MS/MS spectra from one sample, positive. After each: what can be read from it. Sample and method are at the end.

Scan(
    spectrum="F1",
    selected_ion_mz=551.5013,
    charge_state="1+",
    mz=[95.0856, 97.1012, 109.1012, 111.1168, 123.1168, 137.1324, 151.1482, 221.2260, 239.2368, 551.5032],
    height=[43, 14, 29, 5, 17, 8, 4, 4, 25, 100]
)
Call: The ion is C35H67O4+. (p = 1.00). RT = 3697 s.
Peak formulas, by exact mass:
- m/z 551.5032 C35H67O4+ precursor
- m/z 239.2368 C16H31O+
- m/z 221.2260 C16H29+
- m/z 151.1482 C11H19+
- m/z 137.1324 C10H17+
- m/z 123.1168 C9H15+
- m/z 111.1168 C8H15+
- m/z 109.1012 C8H13+
- m/z 97.1012 C7H13+
- m/z 95.0856 C7H11+

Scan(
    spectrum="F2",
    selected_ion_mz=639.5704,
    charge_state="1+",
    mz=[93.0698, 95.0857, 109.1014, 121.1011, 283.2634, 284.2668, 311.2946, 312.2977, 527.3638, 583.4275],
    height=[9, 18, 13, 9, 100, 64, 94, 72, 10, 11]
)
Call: Reads as inorganic or metal-containing ion. A better scan would help confirm this. (p = 0.77). RT = 3628 s

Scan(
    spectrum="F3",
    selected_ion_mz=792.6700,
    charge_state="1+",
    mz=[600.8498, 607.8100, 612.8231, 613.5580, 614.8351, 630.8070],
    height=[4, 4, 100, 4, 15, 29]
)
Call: The ion is C48H90NO7+. A better scan would help confirm this. Much of the strong signal is not assigned to this ion. RT = 3711 s

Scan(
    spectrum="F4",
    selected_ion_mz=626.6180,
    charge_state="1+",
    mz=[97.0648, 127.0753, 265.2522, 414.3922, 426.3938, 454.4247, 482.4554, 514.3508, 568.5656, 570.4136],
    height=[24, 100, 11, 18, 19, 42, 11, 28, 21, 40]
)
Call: Not annotated. RT = 3632 s

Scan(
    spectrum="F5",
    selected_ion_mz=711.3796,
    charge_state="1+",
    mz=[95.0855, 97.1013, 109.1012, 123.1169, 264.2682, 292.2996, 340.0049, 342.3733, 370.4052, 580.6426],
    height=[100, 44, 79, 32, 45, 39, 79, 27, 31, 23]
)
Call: Fragments with one fitting formula: 123.1169 C9H15+, 109.1012 C8H13+, 97.1013 C7H13+, 95.0855 C7H11+. RT = 3691 s

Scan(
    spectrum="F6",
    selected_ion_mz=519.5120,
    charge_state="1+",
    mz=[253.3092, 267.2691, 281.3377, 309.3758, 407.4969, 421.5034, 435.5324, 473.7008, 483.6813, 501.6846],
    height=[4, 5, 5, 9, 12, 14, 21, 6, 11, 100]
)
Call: Best ion formula, uncertain: C35H67O2+. A better scan would help confirm this. Much of the strong signal is not assigned to this ion. RT = 3663 s

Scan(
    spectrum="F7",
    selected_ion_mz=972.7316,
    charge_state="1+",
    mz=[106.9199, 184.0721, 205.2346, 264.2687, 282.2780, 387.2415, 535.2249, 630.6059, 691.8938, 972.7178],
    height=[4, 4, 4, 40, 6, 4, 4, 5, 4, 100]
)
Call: Probably Hex2Cer 42:2;O2, C54H101NO13, as [M+H]+. (p = 0.84). RT = 3644 s.
Peak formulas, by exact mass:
- m/z 630.6059 C38H80NO5+
- m/z 387.2415 C23H33NO4+•
- m/z 282.2780 C18H36NO+
- m/z 264.2687 C18H34N+
- m/z 184.0721 C9H12O4+•

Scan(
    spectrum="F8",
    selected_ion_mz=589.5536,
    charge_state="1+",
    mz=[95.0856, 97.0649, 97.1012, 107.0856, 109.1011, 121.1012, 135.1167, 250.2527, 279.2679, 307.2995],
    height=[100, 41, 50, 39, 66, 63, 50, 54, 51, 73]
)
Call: Ion C39H73O3+, likely [M+H]+ of C39H72O3; structure open. (p = 0.87). RT = 3668 s.
Peak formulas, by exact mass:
- m/z 307.2995 C21H39O+
- m/z 279.2679 C19H35O+
- m/z 135.1167 C10H15+
- m/z 121.1012 C9H13+
- m/z 109.1011 C8H13+
- m/z 107.0856 C8H11+
- m/z 97.1012 C7H13+
- m/z 97.0649 C6H9O+
- m/z 95.0856 C7H11+

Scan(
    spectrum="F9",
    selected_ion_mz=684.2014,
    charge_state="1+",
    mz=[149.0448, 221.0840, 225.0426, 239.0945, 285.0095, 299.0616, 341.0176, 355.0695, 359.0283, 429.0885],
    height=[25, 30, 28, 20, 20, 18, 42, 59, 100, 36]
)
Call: Reads as siloxane background ion. (p = 0.95). RT = 3699 s

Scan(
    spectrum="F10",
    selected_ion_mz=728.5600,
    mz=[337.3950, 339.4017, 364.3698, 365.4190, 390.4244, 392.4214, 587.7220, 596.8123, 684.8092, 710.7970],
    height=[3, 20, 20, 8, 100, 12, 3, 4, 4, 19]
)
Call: The ion is C41H79NO7P+. A better scan would help confirm this. (p = 0.95). RT = 3659 s

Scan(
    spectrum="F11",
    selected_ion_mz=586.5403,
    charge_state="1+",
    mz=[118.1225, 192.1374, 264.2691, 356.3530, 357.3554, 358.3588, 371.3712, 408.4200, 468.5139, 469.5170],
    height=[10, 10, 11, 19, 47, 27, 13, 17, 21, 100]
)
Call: Best ion formula, uncertain: C35H72NO5+. RT = 3693 s

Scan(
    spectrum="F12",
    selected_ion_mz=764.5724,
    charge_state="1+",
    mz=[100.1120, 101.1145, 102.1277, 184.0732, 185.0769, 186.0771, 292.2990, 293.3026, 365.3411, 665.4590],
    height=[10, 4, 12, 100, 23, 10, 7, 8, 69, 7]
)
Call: Fragments with one fitting formula: 102.1277 C6H16N+, 100.1120 C6H14N+. RT = 3646 s

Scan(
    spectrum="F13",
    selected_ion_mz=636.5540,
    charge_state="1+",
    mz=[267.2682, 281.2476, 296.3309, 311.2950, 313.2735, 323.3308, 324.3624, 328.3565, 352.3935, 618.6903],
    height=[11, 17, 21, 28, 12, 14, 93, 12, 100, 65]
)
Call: Best ion formula, uncertain: C39H74NO5+. (p = 0.54). RT = 3698 s.
Peak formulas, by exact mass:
- m/z 352.3935 C24H50N+
- m/z 328.3565 C21H46NO+
- m/z 324.3624 C22H46N+
- m/z 323.3308 C22H43O+
- m/z 313.2735 C19H37O3+
- m/z 311.2950 C20H39O2+
- m/z 296.3309 C20H42N+
- m/z 281.2476 C18H33O2+
- m/z 267.2682 C18H35O+

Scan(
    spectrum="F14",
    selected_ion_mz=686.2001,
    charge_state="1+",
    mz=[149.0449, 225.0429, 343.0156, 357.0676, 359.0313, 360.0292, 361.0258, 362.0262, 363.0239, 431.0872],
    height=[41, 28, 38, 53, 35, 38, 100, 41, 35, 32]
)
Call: Reads as siloxane background ion. (p = 0.95). RT = 3701 s

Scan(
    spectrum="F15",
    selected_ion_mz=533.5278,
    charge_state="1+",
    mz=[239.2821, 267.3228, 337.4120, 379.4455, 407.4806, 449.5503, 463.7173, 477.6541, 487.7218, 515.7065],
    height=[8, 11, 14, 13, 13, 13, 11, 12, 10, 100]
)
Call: The ion is C36H69O2+. A better scan would help confirm this. Much of the strong signal is not assigned to this ion. RT = 3704 s

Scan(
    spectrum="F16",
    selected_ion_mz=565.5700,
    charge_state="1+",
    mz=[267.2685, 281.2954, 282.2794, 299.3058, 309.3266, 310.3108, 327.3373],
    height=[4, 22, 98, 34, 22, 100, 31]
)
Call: [M+H]+ of C36H72N2O2; probably N-[2-(hexadecanoylamino)ethyl]octadecanamide, CCCCCCCCCCCCCCCCCC(=O)NCCNC(=O)CCCCCCCCCCCCCCC or a near isomer. (p = 0.73). RT = 3655 s.
Structure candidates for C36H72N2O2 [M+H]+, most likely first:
- N-[2-(hexadecanoylamino)ethyl]octadecanamide, CCCCCCCCCCCCCCCCCC(=O)NCCNC(=O)CCCCCCCCCCCCCCC: 0.73
- something else: 0.27
Peak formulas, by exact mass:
- m/z 327.3373 C20H43N2O+
- m/z 310.3108 C20H40NO+
- m/z 309.3266 C20H41N2+
- m/z 299.3058 C18H39N2O+
- m/z 282.2794 C18H36NO+
- m/z 281.2954 C18H37N2+

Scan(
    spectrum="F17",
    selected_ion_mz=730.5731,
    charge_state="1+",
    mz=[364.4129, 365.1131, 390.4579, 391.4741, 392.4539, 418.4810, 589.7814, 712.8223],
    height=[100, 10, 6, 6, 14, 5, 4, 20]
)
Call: Best ion formula, uncertain: C41H81NO7P+. Much of the strong signal is not assigned to this ion. RT = 3656 s

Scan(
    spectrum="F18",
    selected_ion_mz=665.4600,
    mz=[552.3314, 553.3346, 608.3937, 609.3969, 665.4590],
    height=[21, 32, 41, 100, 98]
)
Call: Formula candidates: C38H65O9+ 0.45. Mass differences fit C4H8 to 609.3969. RT = 3643 s

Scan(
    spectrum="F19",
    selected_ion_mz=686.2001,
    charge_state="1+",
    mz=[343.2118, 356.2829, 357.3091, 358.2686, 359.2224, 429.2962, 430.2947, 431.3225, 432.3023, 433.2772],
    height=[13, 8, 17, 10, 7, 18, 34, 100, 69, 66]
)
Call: Reads as siloxane background ion. A better scan would help confirm this. (p = 0.93). RT = 3701 s

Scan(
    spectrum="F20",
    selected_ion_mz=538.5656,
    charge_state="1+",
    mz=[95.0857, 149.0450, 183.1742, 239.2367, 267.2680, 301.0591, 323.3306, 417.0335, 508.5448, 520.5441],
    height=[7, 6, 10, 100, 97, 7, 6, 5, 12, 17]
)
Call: Formula candidates: C34H72N3O+ 0.10. Fragments with one fitting formula: 95.0857 C7H11+. RT = 3689 s

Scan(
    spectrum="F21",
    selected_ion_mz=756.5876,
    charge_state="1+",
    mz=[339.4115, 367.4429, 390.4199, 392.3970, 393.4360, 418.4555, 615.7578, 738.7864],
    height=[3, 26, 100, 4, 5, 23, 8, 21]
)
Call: The ion is C43H83NO7P+. Class: Glycerophospholipids. A better scan would help confirm this. (p = 0.97). RT = 3674 s

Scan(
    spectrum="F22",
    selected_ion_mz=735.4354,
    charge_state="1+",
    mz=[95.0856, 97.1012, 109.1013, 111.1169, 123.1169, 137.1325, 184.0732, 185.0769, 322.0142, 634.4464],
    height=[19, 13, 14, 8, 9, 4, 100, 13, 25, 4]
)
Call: Fragments with one fitting formula: 123.1169 C9H15+, 111.1169 C8H15+, 109.1013 C8H13+, 97.1012 C7H13+, 95.0856 C7H11+. RT = 3704 s

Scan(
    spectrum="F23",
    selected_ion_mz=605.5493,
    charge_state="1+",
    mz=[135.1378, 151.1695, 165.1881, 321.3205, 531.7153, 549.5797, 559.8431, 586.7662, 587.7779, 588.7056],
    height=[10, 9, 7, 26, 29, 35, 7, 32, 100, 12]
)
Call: The ion is C39H73O4+. A better scan would help confirm this. RT = 3619 s

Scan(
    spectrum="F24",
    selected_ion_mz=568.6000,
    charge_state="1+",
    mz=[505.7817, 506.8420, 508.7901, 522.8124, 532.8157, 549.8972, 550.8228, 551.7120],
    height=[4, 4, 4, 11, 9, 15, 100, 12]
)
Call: Best ion formula, uncertain: C37H78NO2+. A better scan would help confirm this. RT = 3676 s

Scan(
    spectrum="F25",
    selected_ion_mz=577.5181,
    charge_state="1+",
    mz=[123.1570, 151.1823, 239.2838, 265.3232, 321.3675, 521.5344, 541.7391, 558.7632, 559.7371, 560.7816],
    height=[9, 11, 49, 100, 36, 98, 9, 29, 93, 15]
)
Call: The ion is C37H69O4+. A better scan would help confirm this. RT = 3706 s

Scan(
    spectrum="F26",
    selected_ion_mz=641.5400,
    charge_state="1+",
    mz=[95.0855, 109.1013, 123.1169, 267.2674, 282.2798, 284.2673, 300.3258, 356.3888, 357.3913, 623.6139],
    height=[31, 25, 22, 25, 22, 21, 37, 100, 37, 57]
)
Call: Reads as inorganic or metal-containing ion. A better scan would help confirm this. (p = 0.77). RT = 3637 s

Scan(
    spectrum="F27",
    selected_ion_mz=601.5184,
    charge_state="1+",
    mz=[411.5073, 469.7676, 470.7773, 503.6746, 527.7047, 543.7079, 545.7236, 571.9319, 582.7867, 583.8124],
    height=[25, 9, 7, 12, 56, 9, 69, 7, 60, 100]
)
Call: The ion is C39H69O4+. A better scan would help confirm this. Much of the strong signal is not assigned to this ion. RT = 3630 s

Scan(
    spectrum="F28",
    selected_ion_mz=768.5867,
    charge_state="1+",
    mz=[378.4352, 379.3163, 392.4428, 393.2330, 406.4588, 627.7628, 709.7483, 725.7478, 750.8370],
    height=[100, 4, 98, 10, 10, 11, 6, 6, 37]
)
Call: Best ion formula, uncertain: C44H83NO7P+. Much of the strong signal is not assigned to this ion. RT = 3691 s

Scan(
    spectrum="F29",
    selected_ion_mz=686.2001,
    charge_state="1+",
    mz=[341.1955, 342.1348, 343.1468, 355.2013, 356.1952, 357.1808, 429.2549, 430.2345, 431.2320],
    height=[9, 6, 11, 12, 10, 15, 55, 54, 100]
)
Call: Reads as siloxane background ion. A better scan would help confirm this. (p = 0.93). RT = 3700 s

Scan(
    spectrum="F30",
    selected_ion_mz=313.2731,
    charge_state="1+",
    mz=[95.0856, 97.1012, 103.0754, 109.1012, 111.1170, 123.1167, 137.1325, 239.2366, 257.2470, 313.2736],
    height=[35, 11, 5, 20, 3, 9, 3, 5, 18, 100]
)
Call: Probably MG 16:0, C19H38O4, as [M+H-H2O]+. (p = 0.73). RT = 3700 s.
Peak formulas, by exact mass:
- m/z 313.2736 C19H37O3+ precursor
- m/z 257.2470 C16H33O2+
- m/z 239.2366 C16H31O+
- m/z 137.1325 C10H17+
- m/z 123.1167 C9H15+
- m/z 111.1170 C8H15+
- m/z 109.1012 C8H13+
- m/z 103.0754 C5H11O2+
- m/z 97.1012 C7H13+
- m/z 95.0856 C7H11+

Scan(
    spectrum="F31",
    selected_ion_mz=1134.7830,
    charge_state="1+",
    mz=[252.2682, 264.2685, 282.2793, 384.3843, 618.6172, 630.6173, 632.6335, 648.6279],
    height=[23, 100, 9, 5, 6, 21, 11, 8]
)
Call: [M+H]+ of C60H111NO18; a weak lead is iGb3Cer d18:1/24:1, CCCCCCCCC=CCCCCCCCCCCCCCC(=O)NC(COC1OC(CO)C(OC2OC(CO)C(O)C(OC3OC(CO)C(O)C(O)C3O)C2O)C(O)C1O)C(O)C=CCCCCCCCCCCCCC or something close to it. (p = 0.53). RT = 3703 s.
Structure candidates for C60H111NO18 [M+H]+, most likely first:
- CCCCCCCCC=CCCCCCCCCCCCCCC(=O)NC(COC1OC(CO)C(OC2OC(CO)C(OC3OC(CO)C(O)C(O)C3O)C(O)C2O)C(O)C1O)C(O)C=CCCCCCCCCCCCCC: 0.30
- iGb3Cer d18:1/24:1, CCCCCCCCC=CCCCCCCCCCCCCCC(=O)NC(COC1OC(CO)C(OC2OC(CO)C(O)C(OC3OC(CO)C(O)C(O)C3O)C2O)C(O)C1O)C(O)C=CCCCCCCCCCCCCC: 0.22
- something else: 0.48
Peak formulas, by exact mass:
- m/z 648.6279 C42H82NO3+
- m/z 632.6335 C42H82NO2+
- m/z 630.6173 C42H80NO2+
- m/z 384.3843 C24H50NO2+
- m/z 282.2793 C18H36NO+
- m/z 264.2685 C18H34N+
- m/z 252.2682 C17H34N+

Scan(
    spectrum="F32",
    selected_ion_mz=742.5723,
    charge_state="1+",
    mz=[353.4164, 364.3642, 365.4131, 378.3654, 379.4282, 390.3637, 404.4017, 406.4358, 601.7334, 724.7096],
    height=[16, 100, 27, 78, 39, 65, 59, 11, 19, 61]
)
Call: The ion is C42H81NO7P+. A better scan would help confirm this. Much of the strong signal is not assigned to this ion. RT = 3626 s

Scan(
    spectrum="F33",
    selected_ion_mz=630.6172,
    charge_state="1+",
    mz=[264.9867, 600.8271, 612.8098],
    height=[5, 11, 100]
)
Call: The ion is C42H80NO2+. A better scan would help confirm this. Much of the strong signal is not assigned to this ion. RT = 3714 s

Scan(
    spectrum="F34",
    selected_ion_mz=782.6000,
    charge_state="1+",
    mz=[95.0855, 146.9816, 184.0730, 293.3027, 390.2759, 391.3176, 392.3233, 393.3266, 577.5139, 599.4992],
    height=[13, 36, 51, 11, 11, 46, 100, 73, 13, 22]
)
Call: Fragments with one fitting formula: 95.0855 C7H11+. RT = 3622 s

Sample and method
Organism: Homo sapiens
Mass spectrometer: LTQ Orbitrap Velos
Preparation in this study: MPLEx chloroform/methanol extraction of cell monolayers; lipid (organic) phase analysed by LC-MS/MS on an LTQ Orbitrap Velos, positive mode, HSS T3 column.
Run details: material: primary human airway epithelial cells; treatment: mock infection; time: 24 h; method: lipidomics LC-MS/MS positive mode, HSS T3 column, LTQ Orbitrap Velos
Study: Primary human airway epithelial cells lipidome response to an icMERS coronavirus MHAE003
